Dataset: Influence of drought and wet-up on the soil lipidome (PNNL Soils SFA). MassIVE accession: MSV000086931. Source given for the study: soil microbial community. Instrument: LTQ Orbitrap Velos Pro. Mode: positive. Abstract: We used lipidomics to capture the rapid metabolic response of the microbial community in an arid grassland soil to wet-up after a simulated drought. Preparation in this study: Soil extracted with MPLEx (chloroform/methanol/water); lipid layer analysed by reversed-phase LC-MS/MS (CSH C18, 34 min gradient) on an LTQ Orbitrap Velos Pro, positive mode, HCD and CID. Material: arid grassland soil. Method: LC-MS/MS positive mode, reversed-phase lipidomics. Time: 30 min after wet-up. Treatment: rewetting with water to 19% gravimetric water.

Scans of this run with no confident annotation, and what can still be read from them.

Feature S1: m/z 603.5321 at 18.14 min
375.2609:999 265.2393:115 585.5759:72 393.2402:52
Ion formula probably C39H71O4+. This scan alone may not settle the call. Some main peaks are unassigned, so the spectrum may be mixed.

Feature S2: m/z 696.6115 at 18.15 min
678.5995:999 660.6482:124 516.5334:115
Ion formula probably C42H82NO6+. Confidence 0.71.
Assigned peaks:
- 678.5995 = C42H80NO5+ loss of H2O

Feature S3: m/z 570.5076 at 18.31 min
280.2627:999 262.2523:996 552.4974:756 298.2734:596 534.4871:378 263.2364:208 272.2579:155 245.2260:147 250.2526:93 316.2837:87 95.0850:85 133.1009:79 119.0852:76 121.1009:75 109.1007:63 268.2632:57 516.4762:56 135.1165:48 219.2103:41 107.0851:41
Likely formula C34H67NO5 ([M+H]+, ion C34H68NO5+). Confidence 0.97.
Assigned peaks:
- 95.0850 = C7H11+
- 107.0851 = C8H11+
- 109.1007 = C8H13+
- 119.0852 = C9H11+
- 121.1009 = C9H13+
- 133.1009 = C10H13+
- 135.1165 = C10H15+
- 219.2103 = C16H27+
- 245.2260 = C18H29+
- 250.2526 = C17H32N+
- 262.2523 = C18H32N+
- 263.2364 = C18H31O+
- 268.2632 = C17H34NO+
- 272.2579 = C16H34NO2+
- 280.2627 = C18H34NO+
- 298.2734 = C18H36NO2+
- 316.2837 = C18H38NO3+
- 516.4762 = C34H62NO2+ loss of 3 H2O
- 534.4871 = C34H64NO3+ loss of 2 H2O
- 552.4974 = C34H66NO4+ loss of H2O

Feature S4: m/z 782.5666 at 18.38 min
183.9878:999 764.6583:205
Ion formula probably C44H81NO8P+.

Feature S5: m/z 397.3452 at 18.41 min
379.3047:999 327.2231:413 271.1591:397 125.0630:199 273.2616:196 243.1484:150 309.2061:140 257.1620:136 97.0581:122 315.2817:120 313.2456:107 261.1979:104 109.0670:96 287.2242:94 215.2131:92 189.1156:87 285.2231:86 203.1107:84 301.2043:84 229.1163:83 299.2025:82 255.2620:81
Ion formula probably C28H45O+. Some main peaks are unassigned, so the spectrum may be mixed.

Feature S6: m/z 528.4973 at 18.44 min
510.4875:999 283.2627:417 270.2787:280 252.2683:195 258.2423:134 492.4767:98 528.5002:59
Tentatively the lipid Cer 32:0;O3 (C32H65NO4, [M+H]+). Confidence 0.62.
Assigned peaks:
- 252.2683 = C17H34N+
- 258.2423 = C15H32NO2+
- 270.2787 = C17H36NO+
- 283.2627 = C18H35O2+
- 492.4767 = C32H62NO2+ loss of 2 H2O
- 510.4875 = C32H64NO3+ loss of H2O
- 528.5002 = C32H66NO4+ precursor

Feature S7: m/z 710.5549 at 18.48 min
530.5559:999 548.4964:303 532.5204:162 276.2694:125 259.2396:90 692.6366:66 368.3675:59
Ion formula probably C41H76NO8+.

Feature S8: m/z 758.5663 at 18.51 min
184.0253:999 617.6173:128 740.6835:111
Ion formula probably C42H81NO8P+. This scan alone may not settle the call.

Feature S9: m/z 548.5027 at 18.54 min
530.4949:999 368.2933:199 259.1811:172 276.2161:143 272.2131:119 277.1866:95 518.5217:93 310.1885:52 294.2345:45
The ion is C35H66NO3+. This scan alone may not settle the call.

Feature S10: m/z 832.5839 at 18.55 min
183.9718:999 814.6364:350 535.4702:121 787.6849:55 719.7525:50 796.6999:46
Ion formula probably C48H83NO8P+. Some main peaks are unassigned, so the spectrum may be mixed.

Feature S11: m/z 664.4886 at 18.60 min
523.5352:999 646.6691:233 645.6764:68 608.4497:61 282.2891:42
The ion is C35H71NO8P+. This scan alone may not settle the call.

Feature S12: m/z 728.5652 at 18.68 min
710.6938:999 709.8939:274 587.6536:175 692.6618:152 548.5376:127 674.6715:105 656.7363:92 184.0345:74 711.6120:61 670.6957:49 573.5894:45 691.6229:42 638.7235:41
Ion formula probably C41H78NO9+. This scan alone may not settle the call. Some main peaks are unassigned, so the spectrum may be mixed.

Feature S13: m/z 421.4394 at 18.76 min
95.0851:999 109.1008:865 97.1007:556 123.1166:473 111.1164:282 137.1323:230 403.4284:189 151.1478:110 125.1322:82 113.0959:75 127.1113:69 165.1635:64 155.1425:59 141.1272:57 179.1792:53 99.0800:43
Likely formula C29H56O ([M+H]+, ion C29H57O+). Confidence 0.80.
Possible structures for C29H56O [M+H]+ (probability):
- 0.18 nonacos-10-en-2-one, CCCCCCCCCCCCCCCCCCC=CCCCCCCCC(C)=O
- 0.82 something else
Assigned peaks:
- 95.0851 = C7H11+
- 97.1007 = C7H13+
- 99.0800 = C6H11O+
- 109.1008 = C8H13+
- 111.1164 = C8H15+
- 113.0959 = C7H13O+
- 123.1166 = C9H15+
- 125.1322 = C9H17+
- 127.1113 = C8H15O+
- 137.1323 = C10H17+
- 141.1272 = C9H17O+
- 151.1478 = C11H19+
- 155.1425 = C10H19O+
- 165.1635 = C12H21+
- 179.1792 = C13H23+
- 403.4284 = C29H55+ loss of H2O

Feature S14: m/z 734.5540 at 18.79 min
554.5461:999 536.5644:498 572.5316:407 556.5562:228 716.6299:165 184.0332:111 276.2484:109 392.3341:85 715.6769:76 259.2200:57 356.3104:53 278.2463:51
The ion is C43H76NO8+. This scan alone may not settle the call.

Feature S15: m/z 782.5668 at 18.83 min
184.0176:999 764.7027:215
Ion formula probably C44H81NO8P+. This scan alone may not settle the call.

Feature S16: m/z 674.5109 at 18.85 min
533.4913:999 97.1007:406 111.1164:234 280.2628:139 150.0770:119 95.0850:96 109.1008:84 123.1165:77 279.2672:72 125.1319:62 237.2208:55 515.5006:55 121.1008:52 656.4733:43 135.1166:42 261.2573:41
Likely formula C37H72NO7P ([M+H]+, ion C37H73NO7P+). Likely class: Glycerophospholipids. Confidence 0.80.
Assigned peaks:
- 95.0850 = C7H11+
- 97.1007 = C7H13+
- 109.1008 = C8H13+
- 111.1164 = C8H15+
- 121.1008 = C9H13+
- 123.1165 = C9H15+
- 125.1319 = C9H17+
- 135.1166 = C10H15+
- 237.2208 = C16H29O+
- 261.2573 = C19H33+
- 279.2672 = C19H35O+
- 280.2628 = C18H34NO+
- 515.5006 = C32H67O4+ loss of C5H6NO3P
- 533.4913 = C35H65O3+ loss of C2H8NO4P

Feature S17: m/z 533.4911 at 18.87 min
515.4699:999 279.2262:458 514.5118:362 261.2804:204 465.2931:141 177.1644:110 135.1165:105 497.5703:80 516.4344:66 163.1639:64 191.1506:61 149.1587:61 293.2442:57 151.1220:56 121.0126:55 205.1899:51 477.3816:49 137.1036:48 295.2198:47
Ion formula probably C35H65O3+. This scan alone may not settle the call. Some main peaks are unassigned, so the spectrum may be mixed.

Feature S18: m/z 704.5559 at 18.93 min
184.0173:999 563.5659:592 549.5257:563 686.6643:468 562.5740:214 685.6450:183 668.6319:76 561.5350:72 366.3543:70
Ion formula probably C39H79NO7P+. This scan alone may not settle the call.

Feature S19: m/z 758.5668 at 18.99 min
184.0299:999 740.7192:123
The ion is C42H81NO8P+. Likely class: Glycerophospholipids. Confidence 0.92.

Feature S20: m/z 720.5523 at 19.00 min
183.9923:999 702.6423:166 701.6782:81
Tentatively 1-palmitoyl-2-oleoyl-glycero-3-phosphoethanol, CCCCCCCCC=CCCCCCCCC(=O)OC(COC(=O)CCCCCCCCCCCCCCC)COP(=O)(O)OCC or a related isomer (C39H75O8P, [M+NH4]+). This scan alone may not settle the call. Confidence 0.67.
Possible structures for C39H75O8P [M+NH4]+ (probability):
- 0.11 1-palmitoyl-2-oleoyl-glycero-3-phosphoethanol, CCCCCCCCC=CCCCCCCCC(=O)OC(COC(=O)CCCCCCCCCCCCCCC)COP(=O)(O)OCC
- 0.89 something else
Assigned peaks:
- 183.9923 = C7H5O4P+•

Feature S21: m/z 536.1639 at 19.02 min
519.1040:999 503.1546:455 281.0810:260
Likely siloxane background ion. This scan alone may not settle the call. Confidence 0.93.

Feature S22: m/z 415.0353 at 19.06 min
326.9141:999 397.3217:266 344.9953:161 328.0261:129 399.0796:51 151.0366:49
Likely inorganic or metal-containing ion. This scan alone may not settle the call. Confidence 0.78.
